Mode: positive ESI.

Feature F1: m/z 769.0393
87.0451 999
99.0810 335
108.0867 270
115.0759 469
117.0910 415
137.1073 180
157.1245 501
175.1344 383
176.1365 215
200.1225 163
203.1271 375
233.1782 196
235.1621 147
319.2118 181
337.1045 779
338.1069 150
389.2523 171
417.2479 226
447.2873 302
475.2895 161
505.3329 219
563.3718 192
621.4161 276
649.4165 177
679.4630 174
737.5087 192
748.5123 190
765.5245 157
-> Small ions: 157.1245 C9H17O2+, 87.0451 C4H7O2+. Formula: undetermined. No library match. RT = 9.8 min

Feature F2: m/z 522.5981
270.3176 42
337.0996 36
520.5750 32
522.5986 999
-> The ion is C36H76N+. RT = 9.9 min

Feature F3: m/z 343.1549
105.0340 999 C7H5O+
106.0368 113
163.0760 984 C10H11O2+
164.0798 188
164.9948 41
231.9169 44
340.3619 152
341.2694 135
341.3587 118
-> Tentatively Di(propylene glycol) dibenzoate, CC(COCC(C)OC(=O)c1ccccc1)OC(=O)c1ccccc1 or a related isomer (C20H22O5, [M+H]+). This scan alone may not settle the call. Confidence 0.65. RT = 9.8 min.
Candidates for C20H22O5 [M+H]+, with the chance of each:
Di(propylene glycol) dibenzoate, CC(COCC(C)OC(=O)c1ccccc1)OC(=O)c1ccccc1: 0.33
3-(3-benzoyloxypropoxy)propyl benzoate, O=C(OCCCOCCCOC(=O)c1ccccc1)c1ccccc1: 0.15
2-(2-benzoyloxypropoxy)propyl benzoate, CC(COC(=O)c1ccccc1)OCC(C)OC(=O)c1ccccc1: 0.09
3-(2-benzoyloxypropoxy)propyl benzoate, CC(COCCCOC(=O)c1ccccc1)OC(=O)c1ccccc1: 0.04
other: 0.39

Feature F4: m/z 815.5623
99.0808 15 C6H11O+
115.0763 15 C6H11O2+
117.0913 46 C6H13O2+
157.1046 25
157.1217 24 C9H17O2+
175.1344 29 C9H19O3+
186.1245 33
215.1459 15 C15H19O+
233.1749 23 C12H25O4+
244.1669 13
313.1977 12
331.2081 14
389.2516 51
447.2918 55
448.2958 16
505.3344 55
506.3400 15
563.3757 52
564.3844 15
621.4188 48
622.4217 19
679.4591 48
680.4622 16
737.5017 40
738.5056 14
795.5438 27
796.5443 10
815.5625 999 C46H81NaO8P+ (precursor)
-> Ion formula probably C46H81NaO8P+. Another ion of the same compound would help confirm this. Confidence 0.85. RT = 9.9 min

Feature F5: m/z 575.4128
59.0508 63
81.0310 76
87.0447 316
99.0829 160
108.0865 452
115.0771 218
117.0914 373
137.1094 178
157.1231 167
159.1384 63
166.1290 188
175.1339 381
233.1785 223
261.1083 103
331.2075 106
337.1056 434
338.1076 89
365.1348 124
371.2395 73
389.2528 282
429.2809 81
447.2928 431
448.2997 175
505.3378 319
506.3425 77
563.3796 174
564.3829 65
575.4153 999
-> Small ions: 137.1094 C8H13N2+, 115.0771 C6H11O2+, 87.0447 C4H7O2+, 59.0508 C3H7O+. Formula: undetermined. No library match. RT = 10.3 min

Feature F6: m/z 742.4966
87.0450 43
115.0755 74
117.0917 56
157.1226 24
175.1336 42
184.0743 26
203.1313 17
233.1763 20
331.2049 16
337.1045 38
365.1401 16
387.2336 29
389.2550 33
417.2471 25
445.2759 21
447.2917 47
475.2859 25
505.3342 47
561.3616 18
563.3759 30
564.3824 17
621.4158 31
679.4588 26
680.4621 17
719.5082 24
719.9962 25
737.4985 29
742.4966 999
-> Small ions: 87.0450 C4H7O2+. Tentative formulas, best first: C40H73NO9P+, score 0.10. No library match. RT = 9.6 min

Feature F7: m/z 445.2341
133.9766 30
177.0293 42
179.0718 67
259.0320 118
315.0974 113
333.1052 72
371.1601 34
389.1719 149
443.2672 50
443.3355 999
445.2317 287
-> Ion formula probably C20H39NaO7P+. Some main peaks are unassigned, so the spectrum may be mixed. RT = 10.6 min

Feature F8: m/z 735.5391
87.0447 335 C4H7O2+
97.0659 47 C6H9O+
99.0802 330 C6H11O+
101.0975 70 C6H13O+
108.0863 638
115.0755 460 C6H11O2+
116.0782 39
117.0917 999 C6H13O2+
118.0963 41
137.1078 228
157.1220 432 C9H17O2+
158.1250 44
159.1375 50 C9H19O2+
166.1288 210
173.1165 46 C9H17O3+
175.1339 682 C9H19O3+
176.1359 90
204.1578 52 C10H22NO3+
215.1672 47
233.1752 319
234.1783 43
251.1856 58
291.2138 64
309.2254 107
337.1072 142
365.1361 52
367.2702 102 C17H40N2O4P+
425.3123 90
-> Ion formula probably C42H76N2O6P+. This scan alone may not settle the call. Confidence 0.83. RT = 9.5 min

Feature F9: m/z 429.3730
81.0724 51
95.0865 68 C7H11+
107.0860 47 C8H11+
109.1022 62 C8H13+
111.1180 55 C8H15+
135.0821 46 C9H11O+
135.1171 49 C10H15+
137.1353 37
145.0995 39 C11H13+
147.1181 78 C11H15+
149.0985 44
157.0997 39 C12H13+
159.1200 71
161.0955 51 C11H13O+
163.1480 38 C12H19+
171.1162 47 C13H15+
175.1121 204 C12H15O+
187.1445 43
189.1277 40 C13H17O+
213.1666 35 C16H21+
215.1468 44
225.1625 43 C17H21+
229.1570 39 C16H21O+
393.3530 65 C29H45+
394.3553 37
411.3629 241 C29H47O+
412.3711 76
429.3746 999 C29H49O2+ (precursor)
-> C29H49O2+; most likely C29H48O2 as [M+H]+. No structure assigned. Class: Steroids and steroid derivatives. Confidence 0.85. RT = 9.5 min.
Candidates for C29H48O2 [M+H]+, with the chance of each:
Stigmastane-3,6-dione, CCC(CCC(C)C1CCC2C3CC(=O)C4CC(=O)CCC4(C)C3CCC12C)C(C)C: 0.16
CCC(CCC(C)C1CCC2C3C(=O)C=C4CC(O)CCC4(C)C3CCC12C)C(C)C: 0.15
other: 0.69

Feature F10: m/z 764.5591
59.0508 58 C3H7O+
79.0666 58
87.0440 401 C4H7O2+
99.0806 361 C6H11O+
101.0963 100 C6H13O+
108.0866 965
115.0762 547 C6H11O2+
116.0804 51
117.0912 999 C6H13O2+
118.0926 52
137.1069 391
157.1223 498 C9H17O2+
166.1289 150
173.1184 73 C9H17O3+
175.1345 853 C9H19O3+
176.1381 90
184.0721 145 C5H15NO4P+
215.1621 60 C12H23O3+
231.1585 70 C12H23O4+
233.1753 444 C12H25O4+
234.1788 78
291.2179 125
309.2245 92
337.1046 141
365.1394 53
367.2673 95
425.3164 91 C25H46O3P+
483.3521 57 C31H47O4+
-> Probably PC O-36:6, C44H78NO7P, as [M+H]+. This scan alone may not settle the call. Confidence 0.73. RT = 9.7 min

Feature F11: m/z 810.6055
99.0809 248 C6H11O+
115.0760 316 C6H11O2+
117.0918 952 C6H13O2+
157.1048 419
157.1223 395 C9H17O2+
175.1337 732 C9H19O3+
186.1246 422
215.1445 186 C15H19O+
233.1756 460 C12H25O4+
313.1996 226 C17H29O5+
331.2103 221
371.2404 163
389.2512 794
445.2788 162
447.2929 999
448.2973 228
505.3349 809 C26H50O7P+
506.3366 186
563.3763 872 C29H56O8P+
564.3802 285
621.4193 849
622.4207 251
679.4609 809
680.4656 257
737.5010 597
738.5056 244
795.5426 441
796.5521 173
-> The ion is C46H85NO8P+. This scan alone may not settle the call. Confidence 0.94. RT = 9.9 min

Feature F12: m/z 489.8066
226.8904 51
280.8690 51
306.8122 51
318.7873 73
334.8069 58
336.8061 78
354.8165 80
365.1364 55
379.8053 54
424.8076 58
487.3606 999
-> Likely inorganic or metal-containing ion. Confidence 0.80. RT = 10.4 min

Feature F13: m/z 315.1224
105.0344 375 C7H5O+
106.0367 48
149.0603 999 C9H9O2+
150.0628 131
-> Likely Diethylene glycol dibenzoate, O=C(OCCOCCOC(=O)c1ccccc1)c1ccccc1 or a close isomer (C18H18O5, [M+H]+). Confidence 0.89. RT = 9.6 min.
Candidates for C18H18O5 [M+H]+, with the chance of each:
Diethylene glycol dibenzoate, O=C(OCCOCCOC(=O)c1ccccc1)c1ccccc1: 0.42
other: 0.58

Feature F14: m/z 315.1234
105.0343 337 C7H5O+
117.9805 31
149.0601 999 C9H9O2+
150.0648 150
-> Likely Diethylene glycol dibenzoate, O=C(OCCOCCOC(=O)c1ccccc1)c1ccccc1 or a close isomer (C18H18O5, [M+H]+). Confidence 0.89. RT = 10.2 min.
Candidates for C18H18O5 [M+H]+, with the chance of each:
Diethylene glycol dibenzoate, O=C(OCCOCCOC(=O)c1ccccc1)c1ccccc1: 0.42
other: 0.58

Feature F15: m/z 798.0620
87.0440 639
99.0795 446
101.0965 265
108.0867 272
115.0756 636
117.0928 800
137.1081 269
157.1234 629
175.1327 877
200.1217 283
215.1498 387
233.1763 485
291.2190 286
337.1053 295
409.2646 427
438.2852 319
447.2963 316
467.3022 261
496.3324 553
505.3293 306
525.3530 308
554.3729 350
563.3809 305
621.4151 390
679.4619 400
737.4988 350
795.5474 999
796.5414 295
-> Small ions: 137.1081 C8H13N2+, 117.0928 C6H13O2+, 87.0440 C4H7O2+. Formula: undetermined. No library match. RT = 10.0 min

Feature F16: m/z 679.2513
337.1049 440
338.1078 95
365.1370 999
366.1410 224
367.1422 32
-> Tentative formulas, best first: C40H39O10+, score 0.13. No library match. RT = 9.7 min

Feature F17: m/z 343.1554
105.0343 999 C7H5O+
106.0375 69
133.9288 44
149.0614 99 C9H9O2+
153.9967 91
163.0760 867 C10H11O2+
164.0794 117
164.9987 54
178.0121 42
214.9865 50
232.9950 45
233.8994 52
251.8882 45
265.0006 91
269.8997 53
293.0327 44
341.2661 62
-> Ion formula probably C20H23O5+. Another ion of the same compound would help confirm this. Confidence 0.54. RT = 10.6 min

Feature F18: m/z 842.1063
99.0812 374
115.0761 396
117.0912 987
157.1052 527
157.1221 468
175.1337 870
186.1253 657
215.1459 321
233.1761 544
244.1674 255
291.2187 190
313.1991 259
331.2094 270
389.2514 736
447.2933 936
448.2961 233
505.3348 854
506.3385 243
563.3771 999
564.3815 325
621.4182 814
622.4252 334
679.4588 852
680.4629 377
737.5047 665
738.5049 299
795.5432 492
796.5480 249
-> Formula: undetermined. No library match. RT = 10.1 min

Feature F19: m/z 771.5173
87.0448 82 C4H7O2+
99.0811 42 C6H11O+
108.0864 28
115.0755 138 C6H11O2+
117.0911 117 C6H13O2+
157.1035 37
157.1228 65 C9H17O2+
175.1327 80 C9H19O3+
184.0742 27
186.1225 43
200.1222 32
233.1748 58 C12H25O4+
313.2020 36 C17H29O5+
331.2090 42
337.1060 34
387.2350 38
389.2516 87
445.2769 30
447.2938 119
448.2966 32
503.3170 55
505.3338 98
563.3766 63
619.4045 33 C32H60O9P+
621.4147 64
679.4608 74 C35H68O10P+
737.5029 61
771.5168 999 C42H76O10P+ (precursor)
-> Ion formula probably C42H76O10P+. RT = 9.8 min

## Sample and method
Sample origin: Homo sapiens
Mass spectrometer: maXis
Preparation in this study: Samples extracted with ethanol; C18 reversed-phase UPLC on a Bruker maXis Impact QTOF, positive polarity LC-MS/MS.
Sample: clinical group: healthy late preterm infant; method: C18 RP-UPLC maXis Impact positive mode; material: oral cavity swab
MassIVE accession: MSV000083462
